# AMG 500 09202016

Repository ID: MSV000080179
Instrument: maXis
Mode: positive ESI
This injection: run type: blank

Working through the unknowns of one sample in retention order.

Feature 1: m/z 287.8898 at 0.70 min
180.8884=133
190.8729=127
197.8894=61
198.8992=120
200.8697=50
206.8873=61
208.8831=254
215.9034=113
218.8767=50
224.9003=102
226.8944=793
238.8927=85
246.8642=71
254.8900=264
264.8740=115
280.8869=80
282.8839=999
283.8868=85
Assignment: Reads as inorganic or metal-containing ion. (p = 0.80)

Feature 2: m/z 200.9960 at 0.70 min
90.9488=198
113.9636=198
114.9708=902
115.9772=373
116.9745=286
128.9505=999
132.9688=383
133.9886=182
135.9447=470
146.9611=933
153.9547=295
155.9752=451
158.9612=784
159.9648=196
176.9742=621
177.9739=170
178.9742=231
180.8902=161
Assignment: Reads as inorganic or metal-containing ion. (p = 0.80)

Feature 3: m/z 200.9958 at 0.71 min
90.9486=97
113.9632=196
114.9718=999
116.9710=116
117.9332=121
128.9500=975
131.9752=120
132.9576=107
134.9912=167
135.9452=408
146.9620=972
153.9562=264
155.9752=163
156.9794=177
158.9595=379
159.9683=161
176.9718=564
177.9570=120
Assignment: Reads as inorganic or metal-containing ion. (p = 0.80)

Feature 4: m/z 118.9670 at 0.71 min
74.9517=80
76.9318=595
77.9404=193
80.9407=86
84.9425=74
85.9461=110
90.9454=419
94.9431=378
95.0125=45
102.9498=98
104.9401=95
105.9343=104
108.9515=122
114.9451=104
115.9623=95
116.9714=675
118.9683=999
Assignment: Reads as inorganic or metal-containing ion. This scan alone may not settle the call. (p = 0.78)

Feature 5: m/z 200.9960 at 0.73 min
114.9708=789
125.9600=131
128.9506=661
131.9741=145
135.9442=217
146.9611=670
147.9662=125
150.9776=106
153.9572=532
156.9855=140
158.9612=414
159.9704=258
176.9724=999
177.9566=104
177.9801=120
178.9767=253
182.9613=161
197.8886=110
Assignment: Reads as inorganic or metal-containing ion. (p = 0.80)

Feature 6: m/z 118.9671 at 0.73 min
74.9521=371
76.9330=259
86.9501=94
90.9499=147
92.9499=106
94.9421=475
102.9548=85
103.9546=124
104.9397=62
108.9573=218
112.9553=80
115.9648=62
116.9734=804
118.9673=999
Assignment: Reads as inorganic or metal-containing ion. (p = 0.80)

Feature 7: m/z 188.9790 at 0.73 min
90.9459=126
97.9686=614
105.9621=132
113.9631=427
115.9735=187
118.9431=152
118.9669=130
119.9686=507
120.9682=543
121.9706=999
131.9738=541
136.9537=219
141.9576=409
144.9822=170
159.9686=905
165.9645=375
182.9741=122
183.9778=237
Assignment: Reads as inorganic or metal-containing ion. (p = 0.80)

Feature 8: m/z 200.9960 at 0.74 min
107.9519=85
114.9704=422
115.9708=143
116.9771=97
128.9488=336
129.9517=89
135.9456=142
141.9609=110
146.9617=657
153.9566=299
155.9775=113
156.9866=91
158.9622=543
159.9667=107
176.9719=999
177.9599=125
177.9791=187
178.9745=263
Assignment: Reads as inorganic or metal-containing ion. (p = 0.80)

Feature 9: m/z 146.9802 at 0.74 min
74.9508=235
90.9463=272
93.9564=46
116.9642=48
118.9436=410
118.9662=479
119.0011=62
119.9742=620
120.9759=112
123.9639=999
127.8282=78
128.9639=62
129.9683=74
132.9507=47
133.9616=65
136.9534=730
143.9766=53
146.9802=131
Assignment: Reads as inorganic or metal-containing ion. (p = 0.80)

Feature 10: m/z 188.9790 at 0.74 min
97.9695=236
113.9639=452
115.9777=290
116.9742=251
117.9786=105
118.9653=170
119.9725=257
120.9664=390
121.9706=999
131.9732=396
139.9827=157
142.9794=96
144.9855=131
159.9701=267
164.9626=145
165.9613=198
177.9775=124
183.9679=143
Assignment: Reads as inorganic or metal-containing ion. This scan alone may not settle the call. (p = 0.78)

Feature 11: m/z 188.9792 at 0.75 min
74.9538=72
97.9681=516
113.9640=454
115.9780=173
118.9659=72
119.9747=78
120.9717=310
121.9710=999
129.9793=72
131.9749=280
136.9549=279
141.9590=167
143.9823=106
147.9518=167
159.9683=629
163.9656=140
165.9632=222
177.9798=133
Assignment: Reads as inorganic or metal-containing ion. (p = 0.80)

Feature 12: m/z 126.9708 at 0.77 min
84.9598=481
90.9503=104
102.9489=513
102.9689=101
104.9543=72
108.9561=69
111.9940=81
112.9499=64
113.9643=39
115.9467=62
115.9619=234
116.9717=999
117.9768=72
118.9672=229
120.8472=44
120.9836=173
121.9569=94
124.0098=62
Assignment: Reads as inorganic or metal-containing ion. (p = 0.80)

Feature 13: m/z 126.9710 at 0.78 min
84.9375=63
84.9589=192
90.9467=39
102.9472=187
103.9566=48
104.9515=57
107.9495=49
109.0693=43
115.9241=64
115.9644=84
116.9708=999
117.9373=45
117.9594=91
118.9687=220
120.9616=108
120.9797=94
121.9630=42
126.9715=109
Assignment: Reads as inorganic or metal-containing ion. (p = 0.80)

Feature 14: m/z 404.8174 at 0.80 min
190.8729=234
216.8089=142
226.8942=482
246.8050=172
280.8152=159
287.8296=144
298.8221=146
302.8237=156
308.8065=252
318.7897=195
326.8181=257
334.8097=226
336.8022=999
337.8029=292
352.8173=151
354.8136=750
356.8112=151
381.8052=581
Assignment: Reads as inorganic or metal-containing ion. (p = 0.80)

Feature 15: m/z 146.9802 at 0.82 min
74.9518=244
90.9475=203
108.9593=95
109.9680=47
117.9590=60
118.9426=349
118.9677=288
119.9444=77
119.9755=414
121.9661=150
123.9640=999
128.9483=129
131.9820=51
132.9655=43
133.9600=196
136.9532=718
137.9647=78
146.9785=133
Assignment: Reads as inorganic or metal-containing ion. (p = 0.80)
